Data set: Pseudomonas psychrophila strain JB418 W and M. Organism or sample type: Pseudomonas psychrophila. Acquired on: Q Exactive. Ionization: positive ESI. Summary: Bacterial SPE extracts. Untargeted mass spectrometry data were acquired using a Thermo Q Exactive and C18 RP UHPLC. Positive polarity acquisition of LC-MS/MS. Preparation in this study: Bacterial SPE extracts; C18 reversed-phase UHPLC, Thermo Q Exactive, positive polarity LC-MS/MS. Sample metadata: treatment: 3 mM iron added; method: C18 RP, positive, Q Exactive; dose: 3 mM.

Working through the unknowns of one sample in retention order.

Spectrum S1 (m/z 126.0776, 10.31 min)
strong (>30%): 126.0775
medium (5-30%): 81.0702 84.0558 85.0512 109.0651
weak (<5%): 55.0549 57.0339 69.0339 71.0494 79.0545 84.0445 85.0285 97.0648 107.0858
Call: The ion is C4H8N5+.

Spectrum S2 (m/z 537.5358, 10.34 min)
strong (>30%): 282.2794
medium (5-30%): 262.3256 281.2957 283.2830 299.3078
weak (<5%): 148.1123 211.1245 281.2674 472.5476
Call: Tentatively N-[2-(hexadecanoylamino)ethyl]hexadecanamide, CCCCCCCCCCCCCCCC(=O)NCCNC(=O)CCCCCCCCCCCCCCC or a related isomer (C34H68N2O2, [M+H]+). Likely class: Fatty Acyls. Estimated probability 0.67.
Peak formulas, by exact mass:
  148.1123: C10H14N+
  281.2957: C18H37N2+
  282.2794: C18H36NO+
Structure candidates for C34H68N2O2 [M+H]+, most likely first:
  0.67 N-[2-(hexadecanoylamino)ethyl]hexadecanamide, CCCCCCCCCCCCCCCC(=O)NCCNC(=O)CCCCCCCCCCCCCCC
  0.33 other

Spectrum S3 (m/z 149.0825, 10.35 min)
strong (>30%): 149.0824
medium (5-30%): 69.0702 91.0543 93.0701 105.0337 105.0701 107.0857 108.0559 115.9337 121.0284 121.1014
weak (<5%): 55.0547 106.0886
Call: Best ion formula, uncertain: C7H9N4+.

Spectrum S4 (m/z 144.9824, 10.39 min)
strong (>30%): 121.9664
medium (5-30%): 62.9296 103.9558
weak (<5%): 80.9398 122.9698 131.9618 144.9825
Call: Reads as inorganic or metal-containing ion. Estimated probability 0.80.

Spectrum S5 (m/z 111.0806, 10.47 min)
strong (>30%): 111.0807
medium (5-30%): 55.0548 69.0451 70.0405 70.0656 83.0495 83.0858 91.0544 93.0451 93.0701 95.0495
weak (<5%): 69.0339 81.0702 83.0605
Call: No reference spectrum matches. No formula scored well. Losses from the precursor: H2O to 93.0701, CO to 83.0858, C2H4 to 83.0495, C3H6 to 69.0339. Fragments with one fitting formula: 95.0495 C6H7O+, 93.0701 C7H9+, 83.0858 C6H11+, 83.0605 C4H7N2+, 83.0495 C5H7O+, 81.0702 C6H9+, 70.0656 C4H8N+, 70.0405 C2H4N3+, 69.0451 C3H5N2+, 69.0339 C4H5O+, 55.0548 C4H7+.

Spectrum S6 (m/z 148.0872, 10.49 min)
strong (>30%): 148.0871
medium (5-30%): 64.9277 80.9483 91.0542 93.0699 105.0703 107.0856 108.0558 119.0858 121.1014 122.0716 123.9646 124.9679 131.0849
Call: Reads as inorganic or metal-containing ion. This scan alone may not settle the call. Estimated probability 0.69.

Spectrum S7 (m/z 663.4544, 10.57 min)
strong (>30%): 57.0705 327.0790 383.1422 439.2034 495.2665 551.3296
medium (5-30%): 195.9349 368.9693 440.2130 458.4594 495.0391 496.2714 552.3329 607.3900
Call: Likely Tris(2,4-di-tert-butylphenyl)phosphate, CC(C)(C)c1ccc(OP(=O)(Oc2ccc(C(C)(C)C)cc2C(C)(C)C)Oc2ccc(C(C)(C)C)cc2C(C)(C)C)c(C(C)(C)C)c1 (C42H63O4P, [M+H]+). Likely class: Organic phosphoric acids and derivatives. Estimated probability 0.81.
Peak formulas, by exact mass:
  57.0705: C4H9+ (*C(C)(C)C)
  327.0790: C18H16O4P+
  383.1422: C22H24O4P+
  439.2034: C26H32O4P+
  495.2665: C30H40O4P+
  551.3296: C34H48O4P+
  607.3900: C38H56O4P+ (C4H8 lost)
Structure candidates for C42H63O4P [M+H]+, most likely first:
  0.81 Tris(2,4-di-tert-butylphenyl)phosphate, CC(C)(C)c1ccc(OP(=O)(Oc2ccc(C(C)(C)C)cc2C(C)(C)C)Oc2ccc(C(C)(C)C)cc2C(C)(C)C)c(C(C)(C)C)c1
  0.19 other

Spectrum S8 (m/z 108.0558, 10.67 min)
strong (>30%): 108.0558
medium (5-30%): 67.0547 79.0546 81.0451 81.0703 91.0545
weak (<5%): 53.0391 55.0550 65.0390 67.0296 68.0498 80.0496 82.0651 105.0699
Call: Best ion formula, uncertain: C5H6N3+.

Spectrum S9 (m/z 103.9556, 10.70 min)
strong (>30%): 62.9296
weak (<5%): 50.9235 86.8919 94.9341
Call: Reads as inorganic or metal-containing ion. Estimated probability 0.65.

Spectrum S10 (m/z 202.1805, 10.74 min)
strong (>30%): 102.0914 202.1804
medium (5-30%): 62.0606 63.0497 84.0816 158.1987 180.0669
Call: [M+H]+ of C11H23NO2; best candidate, uncertain: 4-Hydroxy-1-(2-hydroxyethyl)-2,2,6,6-tetramethylpiperidine, CC1(C)CC(O)CC(C)(C)N1CCO. Estimated probability 0.65.
Peak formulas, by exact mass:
  62.0606: C2H8NO+
  84.0816: C5H10N+
  102.0914: C5H12NO+
  202.1804: precursor
Structure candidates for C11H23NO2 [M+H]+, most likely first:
  0.65 4-Hydroxy-1-(2-hydroxyethyl)-2,2,6,6-tetramethylpiperidine, CC1(C)CC(O)CC(C)(C)N1CCO
  0.04 1-(2-hydroxyethyl)-2,2,5,6-tetramethylpiperidin-4-ol, CC1C(O)CC(C)(C)N(CCO)C1C
  0.31 other

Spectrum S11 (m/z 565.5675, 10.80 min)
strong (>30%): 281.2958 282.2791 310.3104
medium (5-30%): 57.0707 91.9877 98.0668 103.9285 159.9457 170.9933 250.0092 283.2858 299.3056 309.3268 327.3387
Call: Likely N-[2-(hexadecanoylamino)ethyl]octadecanamide, CCCCCCCCCCCCCCCCCC(=O)NCCNC(=O)CCCCCCCCCCCCCCC or a close isomer (C36H72N2O2, [M+H]+). Estimated probability 0.72.
Peak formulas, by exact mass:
  57.0707: C4H9+
  281.2958: C18H37N2+
  282.2791: C18H36NO+
  299.3056: C18H39N2O+
  309.3268: C20H41N2+
  310.3104: C20H40NO+
Structure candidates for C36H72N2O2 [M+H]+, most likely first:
  0.72 N-[2-(hexadecanoylamino)ethyl]octadecanamide, CCCCCCCCCCCCCCCCCC(=O)NCCNC(=O)CCCCCCCCCCCCCCC
  0.28 other

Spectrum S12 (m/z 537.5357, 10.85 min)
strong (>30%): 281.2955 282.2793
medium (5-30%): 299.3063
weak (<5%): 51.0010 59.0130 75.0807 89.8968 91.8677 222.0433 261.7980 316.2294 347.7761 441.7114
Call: Tentatively N-[2-(hexadecanoylamino)ethyl]hexadecanamide, CCCCCCCCCCCCCCCC(=O)NCCNC(=O)CCCCCCCCCCCCCCC or a related isomer (C34H68N2O2, [M+H]+). Likely class: Fatty Acyls. Estimated probability 0.54.
Peak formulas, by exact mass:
  281.2955: C18H37N2+
  282.2793: C18H36NO+
  299.3063: C18H39N2O+
Structure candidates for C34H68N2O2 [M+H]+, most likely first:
  0.54 N-[2-(hexadecanoylamino)ethyl]hexadecanamide, CCCCCCCCCCCCCCCC(=O)NCCNC(=O)CCCCCCCCCCCCCCC
  0.04 2-hexyl-N-[2-(2-hexyldecanoylamino)ethyl]decanamide, CCCCCCCCC(CCCCCC)C(=O)NCCNC(=O)C(CCCCCC)CCCCCCCC
  0.42 other

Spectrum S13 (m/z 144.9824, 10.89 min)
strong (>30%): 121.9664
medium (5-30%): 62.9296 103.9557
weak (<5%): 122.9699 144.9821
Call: Reads as inorganic or metal-containing ion. Estimated probability 0.80.

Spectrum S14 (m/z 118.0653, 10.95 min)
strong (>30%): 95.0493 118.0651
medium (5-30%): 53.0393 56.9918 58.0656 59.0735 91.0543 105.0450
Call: The ion is C8H8N+.

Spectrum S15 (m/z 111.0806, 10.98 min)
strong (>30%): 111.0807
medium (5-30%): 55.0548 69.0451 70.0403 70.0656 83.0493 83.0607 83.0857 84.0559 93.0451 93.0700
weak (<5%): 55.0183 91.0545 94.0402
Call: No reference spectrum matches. No formula scored well. Losses from the precursor: H2O to 93.0700, CO to 83.0857, C2H4 to 83.0493, C4H8 to 55.0183. Fragments with one fitting formula: 93.0700 C7H9+, 84.0559 C3H6N3+, 83.0857 C6H11+, 83.0607 C4H7N2+, 83.0493 C5H7O+, 70.0656 C4H8N+, 70.0403 C2H4N3+, 69.0451 C3H5N2+, 55.0548 C4H7+, 55.0183 C3H3O+.

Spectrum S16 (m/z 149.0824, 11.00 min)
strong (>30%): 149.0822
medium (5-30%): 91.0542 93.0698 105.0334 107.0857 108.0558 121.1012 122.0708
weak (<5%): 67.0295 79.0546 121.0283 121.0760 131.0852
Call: Best ion formula, uncertain: C7H9N4+.

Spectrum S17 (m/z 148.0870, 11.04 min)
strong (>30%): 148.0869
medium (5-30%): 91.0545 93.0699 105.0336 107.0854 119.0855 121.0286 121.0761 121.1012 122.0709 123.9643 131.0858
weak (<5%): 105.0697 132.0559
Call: Reads as inorganic or metal-containing ion. This scan alone may not settle the call. Estimated probability 0.77.

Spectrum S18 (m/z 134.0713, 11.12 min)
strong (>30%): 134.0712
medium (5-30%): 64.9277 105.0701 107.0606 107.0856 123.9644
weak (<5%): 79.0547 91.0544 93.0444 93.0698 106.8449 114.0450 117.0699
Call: The ion is C7H8N3+. This scan alone may not settle the call.

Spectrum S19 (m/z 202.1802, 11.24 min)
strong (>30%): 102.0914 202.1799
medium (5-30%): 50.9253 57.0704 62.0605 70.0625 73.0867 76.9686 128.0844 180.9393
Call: Tentatively 4-Hydroxy-1-(2-hydroxyethyl)-2,2,6,6-tetramethylpiperidine, CC1(C)CC(O)CC(C)(C)N1CCO or a related isomer (C11H23NO2, [M+H]+). Estimated probability 0.50.
Peak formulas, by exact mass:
  57.0704: C4H9+
  62.0605: C2H8NO+
  102.0914: C5H12NO+
  202.1799: precursor
Structure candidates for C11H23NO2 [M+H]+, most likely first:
  0.37 4-Hydroxy-1-(2-hydroxyethyl)-2,2,6,6-tetramethylpiperidine, CC1(C)CC(O)CC(C)(C)N1CCO
  0.04 1-(2-hydroxyethyl)-2,2,5,6-tetramethylpiperidin-4-ol, CC1C(O)CC(C)(C)N(CCO)C1C
  0.04 1-(2-hydroxyethyl)-2,2,5,5-tetramethylpiperidin-4-ol, CC1(C)CN(CCO)C(C)(C)CC1O
  0.55 other

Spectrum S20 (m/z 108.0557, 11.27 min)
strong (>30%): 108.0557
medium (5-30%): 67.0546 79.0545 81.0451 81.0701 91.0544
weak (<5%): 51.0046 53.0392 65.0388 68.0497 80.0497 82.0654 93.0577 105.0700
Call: Best ion formula, uncertain: C5H6N3+.

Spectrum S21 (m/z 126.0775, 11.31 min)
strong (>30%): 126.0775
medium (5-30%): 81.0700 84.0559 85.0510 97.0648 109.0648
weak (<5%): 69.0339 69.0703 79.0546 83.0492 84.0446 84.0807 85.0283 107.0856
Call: The ion is C4H8N5+.

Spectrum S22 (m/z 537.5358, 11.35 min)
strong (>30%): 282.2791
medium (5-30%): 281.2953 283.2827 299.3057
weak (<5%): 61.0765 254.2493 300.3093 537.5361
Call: Tentatively N-[2-(hexadecanoylamino)ethyl]hexadecanamide, CCCCCCCCCCCCCCCC(=O)NCCNC(=O)CCCCCCCCCCCCCCC or a related isomer (C34H68N2O2, [M+H]+). Likely class: Fatty Acyls. Estimated probability 0.68.
Peak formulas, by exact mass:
  281.2953: C18H37N2+
  282.2791: C18H36NO+
  299.3057: C18H39N2O+
  537.5361: precursor
Structure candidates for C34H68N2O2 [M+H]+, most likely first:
  0.68 N-[2-(hexadecanoylamino)ethyl]hexadecanamide, CCCCCCCCCCCCCCCC(=O)NCCNC(=O)CCCCCCCCCCCCCCC
  0.32 other

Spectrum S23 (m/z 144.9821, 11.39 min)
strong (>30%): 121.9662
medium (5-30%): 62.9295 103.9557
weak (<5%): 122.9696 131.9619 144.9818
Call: Reads as inorganic or metal-containing ion. Estimated probability 0.80.

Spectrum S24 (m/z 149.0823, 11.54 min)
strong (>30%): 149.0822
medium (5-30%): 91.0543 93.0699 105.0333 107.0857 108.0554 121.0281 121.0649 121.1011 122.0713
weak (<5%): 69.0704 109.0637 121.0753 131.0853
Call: Best ion formula, uncertain: C7H9N4+.

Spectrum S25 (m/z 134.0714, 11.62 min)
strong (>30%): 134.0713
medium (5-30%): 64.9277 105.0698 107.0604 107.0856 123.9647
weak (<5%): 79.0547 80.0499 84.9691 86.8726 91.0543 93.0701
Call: The ion is C7H8N3+. This scan alone may not settle the call.

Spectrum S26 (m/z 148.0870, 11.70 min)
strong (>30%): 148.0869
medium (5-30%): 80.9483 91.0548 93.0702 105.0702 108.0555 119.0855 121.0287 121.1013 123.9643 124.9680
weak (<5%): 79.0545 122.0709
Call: The ion is C8H10N3+. This scan alone may not settle the call.

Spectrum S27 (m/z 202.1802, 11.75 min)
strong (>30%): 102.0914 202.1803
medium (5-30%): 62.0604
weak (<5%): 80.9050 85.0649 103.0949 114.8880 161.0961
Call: Tentatively 4-Hydroxy-1-(2-hydroxyethyl)-2,2,6,6-tetramethylpiperidine, CC1(C)CC(O)CC(C)(C)N1CCO or a related isomer (C11H23NO2, [M+H]+). Likely class: Piperidines. Estimated probability 0.52.
Peak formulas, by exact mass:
  62.0604: C2H8NO+
  85.0649: C5H9O+
  102.0914: C5H12NO+
  202.1803: precursor
Structure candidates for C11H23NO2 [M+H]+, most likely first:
  0.39 4-Hydroxy-1-(2-hydroxyethyl)-2,2,6,6-tetramethylpiperidine, CC1(C)CC(O)CC(C)(C)N1CCO
  0.04 1-(2-hydroxyethyl)-2,2,5,6-tetramethylpiperidin-4-ol, CC1C(O)CC(C)(C)N(CCO)C1C
  0.04 1-(2-hydroxyethyl)-2,2,5,5-tetramethylpiperidin-4-ol, CC1(C)CN(CCO)C(C)(C)CC1O
  0.53 other

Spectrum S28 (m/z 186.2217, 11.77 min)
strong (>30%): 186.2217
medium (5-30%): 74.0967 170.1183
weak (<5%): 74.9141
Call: The ion is C12H28N+.

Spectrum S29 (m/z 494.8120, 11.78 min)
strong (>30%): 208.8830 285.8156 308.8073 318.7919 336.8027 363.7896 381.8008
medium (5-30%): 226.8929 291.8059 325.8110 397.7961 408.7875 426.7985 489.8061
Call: Reads as inorganic or metal-containing ion. Estimated probability 0.80.
